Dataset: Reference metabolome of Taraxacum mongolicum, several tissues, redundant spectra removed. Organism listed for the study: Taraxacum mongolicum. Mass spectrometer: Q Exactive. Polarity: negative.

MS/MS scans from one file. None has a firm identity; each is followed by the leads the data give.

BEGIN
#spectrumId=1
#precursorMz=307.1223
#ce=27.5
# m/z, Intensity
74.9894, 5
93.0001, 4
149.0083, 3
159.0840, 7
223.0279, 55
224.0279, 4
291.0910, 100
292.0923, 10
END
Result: Tentative formulas, best first: C16H20ClN2O2- (score 0.34, explains 46%).

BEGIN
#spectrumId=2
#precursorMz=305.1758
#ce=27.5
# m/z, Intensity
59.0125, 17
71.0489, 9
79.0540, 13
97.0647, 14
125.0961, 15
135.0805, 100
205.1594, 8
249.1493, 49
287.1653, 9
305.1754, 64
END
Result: Unknown.

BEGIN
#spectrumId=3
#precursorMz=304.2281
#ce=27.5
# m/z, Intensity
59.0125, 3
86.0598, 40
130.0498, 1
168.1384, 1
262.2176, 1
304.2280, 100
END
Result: C19H30NO2-; most likely C19H31NO2 as [M-H]-. No structure assigned.

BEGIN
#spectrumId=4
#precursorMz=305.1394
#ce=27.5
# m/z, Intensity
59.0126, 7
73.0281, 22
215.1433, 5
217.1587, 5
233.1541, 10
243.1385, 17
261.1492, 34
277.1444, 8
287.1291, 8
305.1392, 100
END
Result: C17H21O5-; most likely C17H22O5 as [M-H]-. No structure assigned.

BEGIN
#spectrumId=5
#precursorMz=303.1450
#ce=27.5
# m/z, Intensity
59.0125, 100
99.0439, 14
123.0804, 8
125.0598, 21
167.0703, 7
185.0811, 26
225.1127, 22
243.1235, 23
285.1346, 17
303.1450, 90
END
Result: Ion formula probably C14H23O7-. This spectrum alone may not be enough to confirm it.

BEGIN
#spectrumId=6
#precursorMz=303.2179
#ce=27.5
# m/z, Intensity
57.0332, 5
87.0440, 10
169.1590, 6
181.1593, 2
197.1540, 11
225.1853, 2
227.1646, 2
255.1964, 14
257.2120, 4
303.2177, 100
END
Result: The ion is C16H31O5-.

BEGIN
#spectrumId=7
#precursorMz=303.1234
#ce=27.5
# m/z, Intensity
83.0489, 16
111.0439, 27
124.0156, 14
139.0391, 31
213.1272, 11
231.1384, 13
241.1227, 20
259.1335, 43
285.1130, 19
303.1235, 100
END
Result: The ion is C17H19O5-.

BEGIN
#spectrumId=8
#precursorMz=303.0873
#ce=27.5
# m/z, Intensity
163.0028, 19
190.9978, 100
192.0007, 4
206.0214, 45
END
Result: C16H15O6-; most likely C16H16O6 as [M-H]-. No structure assigned.

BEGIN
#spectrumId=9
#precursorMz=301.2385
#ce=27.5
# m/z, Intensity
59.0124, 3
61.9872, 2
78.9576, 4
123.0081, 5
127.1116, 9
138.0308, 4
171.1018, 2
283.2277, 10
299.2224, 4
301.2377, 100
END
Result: Precursor loses H2O to 283.2277.

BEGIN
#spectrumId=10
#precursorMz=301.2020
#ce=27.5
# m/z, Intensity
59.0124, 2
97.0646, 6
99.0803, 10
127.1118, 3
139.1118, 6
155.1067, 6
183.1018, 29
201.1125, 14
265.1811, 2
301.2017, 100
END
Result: Ion formula probably C16H29O5-. This spectrum alone may not be enough to confirm it.

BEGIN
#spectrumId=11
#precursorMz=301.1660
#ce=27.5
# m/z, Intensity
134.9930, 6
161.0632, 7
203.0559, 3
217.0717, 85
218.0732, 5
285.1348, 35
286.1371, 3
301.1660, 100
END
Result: Tentative formulas, best first: C15H25O6- (score 0.63, explains 51%). Top candidate: [M-H]- of C15H26O6. Under C15H25O6-: assigned ions: 285.1348 C14H21O6-, 217.0717 C9H13O6-, 134.9930 C3H3O6-.

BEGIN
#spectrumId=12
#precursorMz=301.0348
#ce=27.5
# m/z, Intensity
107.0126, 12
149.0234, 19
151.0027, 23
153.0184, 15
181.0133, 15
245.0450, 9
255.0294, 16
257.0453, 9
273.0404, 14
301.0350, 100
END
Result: Ion formula probably C15H9O7-.

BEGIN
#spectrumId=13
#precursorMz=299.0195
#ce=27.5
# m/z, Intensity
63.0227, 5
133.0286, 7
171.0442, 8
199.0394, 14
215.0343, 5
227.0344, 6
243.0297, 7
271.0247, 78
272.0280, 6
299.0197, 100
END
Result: Precursor loses CO to 271.0247.

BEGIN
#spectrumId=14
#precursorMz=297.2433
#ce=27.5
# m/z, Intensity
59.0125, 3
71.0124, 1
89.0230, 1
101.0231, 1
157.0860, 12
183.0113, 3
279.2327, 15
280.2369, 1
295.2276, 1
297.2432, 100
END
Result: Ion formula probably C18H33O3-. This spectrum alone may not be enough to confirm it.

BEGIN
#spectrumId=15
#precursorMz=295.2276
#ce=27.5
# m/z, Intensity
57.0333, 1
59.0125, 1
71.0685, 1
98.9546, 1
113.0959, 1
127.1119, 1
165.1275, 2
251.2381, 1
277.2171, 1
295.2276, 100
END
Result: The ion is C18H31O3-.

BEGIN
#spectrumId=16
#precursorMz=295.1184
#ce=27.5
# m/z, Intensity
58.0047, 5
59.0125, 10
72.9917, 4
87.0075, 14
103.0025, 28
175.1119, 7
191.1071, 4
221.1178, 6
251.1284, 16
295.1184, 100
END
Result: The ion is C15H19O6-.

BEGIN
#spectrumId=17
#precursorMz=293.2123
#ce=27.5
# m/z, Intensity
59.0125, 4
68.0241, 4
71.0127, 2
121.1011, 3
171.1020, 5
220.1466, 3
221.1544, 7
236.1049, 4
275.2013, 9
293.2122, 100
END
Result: Ion formula probably C18H29O3-. This spectrum alone may not be enough to confirm it.

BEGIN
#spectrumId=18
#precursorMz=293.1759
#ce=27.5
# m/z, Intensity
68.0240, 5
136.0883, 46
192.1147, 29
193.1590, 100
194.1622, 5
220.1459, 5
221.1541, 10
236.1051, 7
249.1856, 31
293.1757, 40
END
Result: Precursor loses CO2 to 249.1856. By mass alone: 136.0883 C7H10N3-.

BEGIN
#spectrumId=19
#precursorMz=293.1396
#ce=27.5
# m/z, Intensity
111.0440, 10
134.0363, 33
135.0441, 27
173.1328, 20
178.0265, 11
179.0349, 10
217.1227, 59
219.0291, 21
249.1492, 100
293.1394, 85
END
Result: C16H21O5-; most likely C16H22O5 as [M-H]-. No structure assigned.

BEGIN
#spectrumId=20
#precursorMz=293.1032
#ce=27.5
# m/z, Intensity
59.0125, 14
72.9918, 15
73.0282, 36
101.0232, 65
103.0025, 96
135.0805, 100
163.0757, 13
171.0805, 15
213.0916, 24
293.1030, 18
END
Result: C15H17O6-; most likely C15H18O6 as [M-H]-. No structure assigned.

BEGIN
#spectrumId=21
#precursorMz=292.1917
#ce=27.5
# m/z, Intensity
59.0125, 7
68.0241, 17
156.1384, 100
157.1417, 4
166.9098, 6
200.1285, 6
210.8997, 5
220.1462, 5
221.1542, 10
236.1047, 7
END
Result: Tentatively Nonivamide, CCCCCCCCC(=O)NCc1ccc(O)c(OC)c1 (C17H27NO3, [M-H]-).

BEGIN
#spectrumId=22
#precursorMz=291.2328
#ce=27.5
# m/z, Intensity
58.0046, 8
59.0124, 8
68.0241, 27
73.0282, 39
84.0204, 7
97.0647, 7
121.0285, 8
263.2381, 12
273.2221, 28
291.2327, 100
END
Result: Precursor loses H2O to 273.2221, CO to 263.2381.

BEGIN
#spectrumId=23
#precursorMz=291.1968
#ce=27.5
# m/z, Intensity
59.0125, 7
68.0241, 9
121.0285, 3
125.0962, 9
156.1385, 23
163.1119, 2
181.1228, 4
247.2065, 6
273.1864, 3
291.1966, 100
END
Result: Ion formula probably C18H27O3-.

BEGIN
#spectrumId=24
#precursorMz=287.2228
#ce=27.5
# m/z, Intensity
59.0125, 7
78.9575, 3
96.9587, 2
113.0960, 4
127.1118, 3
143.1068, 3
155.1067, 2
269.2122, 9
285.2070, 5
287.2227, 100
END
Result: Precursor loses H2O to 269.2122.

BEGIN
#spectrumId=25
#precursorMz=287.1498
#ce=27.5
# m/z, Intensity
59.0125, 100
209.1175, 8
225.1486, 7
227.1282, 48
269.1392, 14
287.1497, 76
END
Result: Precursor loses H2O to 269.1392, C2H4O2 to 227.1282.

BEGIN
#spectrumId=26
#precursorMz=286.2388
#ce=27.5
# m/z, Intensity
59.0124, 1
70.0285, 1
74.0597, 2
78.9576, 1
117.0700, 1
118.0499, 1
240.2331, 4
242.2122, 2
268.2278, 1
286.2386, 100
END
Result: Precursor loses H2O to 268.2278, CH2O2 to 240.2331.

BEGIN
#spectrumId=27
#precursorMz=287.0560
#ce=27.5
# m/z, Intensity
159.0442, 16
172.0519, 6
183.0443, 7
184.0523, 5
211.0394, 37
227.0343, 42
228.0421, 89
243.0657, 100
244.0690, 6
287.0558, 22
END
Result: Precursor loses CO2 to 243.0657, C2H4O2 to 227.0343.

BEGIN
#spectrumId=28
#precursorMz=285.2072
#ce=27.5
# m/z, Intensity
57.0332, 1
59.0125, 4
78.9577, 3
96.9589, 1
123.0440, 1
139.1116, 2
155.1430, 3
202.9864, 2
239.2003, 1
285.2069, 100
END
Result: The ion is C16H29O4-.

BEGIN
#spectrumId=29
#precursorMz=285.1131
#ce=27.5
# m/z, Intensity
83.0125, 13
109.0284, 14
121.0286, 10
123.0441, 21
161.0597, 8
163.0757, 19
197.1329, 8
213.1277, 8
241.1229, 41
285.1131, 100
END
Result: The ion is C17H17O4-.

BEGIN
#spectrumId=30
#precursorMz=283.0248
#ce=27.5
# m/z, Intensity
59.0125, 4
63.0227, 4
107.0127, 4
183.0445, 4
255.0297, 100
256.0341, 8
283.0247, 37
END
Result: Ion formula probably C15H7O6-. This spectrum alone may not be enough to confirm it. (p = 0.73).
Ranked candidates for C15H8O6 [M-H]-: 21% Rhein, O=C(O)c1cc(O)c2c(c1)C(=O)c1cccc(O)c1C2=O; 12% O=C(O)c1cc(O)c2c(c1)C(=O)c1c(O)cccc1C2=O; 9% 5,8-dihydroxy-9,10-dioxoanthracene-2-carboxylic acid, O=C(O)c1ccc2c(c1)C(=O)c1c(O)ccc(O)c1C2=O; 3% 7,8-dihydroxy-9,10-dioxoanthracene-2-carboxylic acid, O=C(O)c1ccc2c(c1)C(=O)c1c(ccc(O)c1O)C2=O; 55% none of these

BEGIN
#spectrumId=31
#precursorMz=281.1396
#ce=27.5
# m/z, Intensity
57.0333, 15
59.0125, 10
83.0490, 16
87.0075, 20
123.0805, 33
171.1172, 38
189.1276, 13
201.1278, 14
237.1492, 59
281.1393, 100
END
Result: Precursor loses CO2 to 237.1492.

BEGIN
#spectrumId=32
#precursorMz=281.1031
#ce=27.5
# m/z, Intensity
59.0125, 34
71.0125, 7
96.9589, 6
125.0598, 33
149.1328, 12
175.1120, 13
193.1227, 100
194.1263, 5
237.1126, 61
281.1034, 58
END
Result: C14H17O6-; most likely C14H18O6 as [M-H]-. No structure assigned.

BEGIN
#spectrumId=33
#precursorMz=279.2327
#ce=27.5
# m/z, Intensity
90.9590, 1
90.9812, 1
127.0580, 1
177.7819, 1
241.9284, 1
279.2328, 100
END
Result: Ion formula probably C18H31O2-.

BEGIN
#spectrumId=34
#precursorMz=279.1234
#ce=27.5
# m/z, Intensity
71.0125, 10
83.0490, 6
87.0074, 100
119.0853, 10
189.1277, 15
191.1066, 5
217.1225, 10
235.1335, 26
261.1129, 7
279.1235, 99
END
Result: The ion is C15H19O5-.
